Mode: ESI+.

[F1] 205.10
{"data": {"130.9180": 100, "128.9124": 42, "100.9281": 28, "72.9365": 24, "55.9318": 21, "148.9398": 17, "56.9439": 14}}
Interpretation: Likely inorganic or metal-containing ion. A better scan would help confirm this. (p = 0.78). Observed at 199 s.

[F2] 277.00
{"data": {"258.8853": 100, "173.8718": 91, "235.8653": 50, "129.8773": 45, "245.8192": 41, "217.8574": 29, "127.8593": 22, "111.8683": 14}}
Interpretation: Likely inorganic or metal-containing ion. (p = 0.80). Observed at 199 s.

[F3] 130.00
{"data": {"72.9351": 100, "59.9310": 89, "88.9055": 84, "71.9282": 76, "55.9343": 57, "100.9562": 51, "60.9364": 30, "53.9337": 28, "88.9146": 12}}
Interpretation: Likely inorganic or metal-containing ion. (p = 0.80). Observed at 199 s.

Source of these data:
MS platform: ABI Sciex 5600 TripleTOF
Run type: standard
Sample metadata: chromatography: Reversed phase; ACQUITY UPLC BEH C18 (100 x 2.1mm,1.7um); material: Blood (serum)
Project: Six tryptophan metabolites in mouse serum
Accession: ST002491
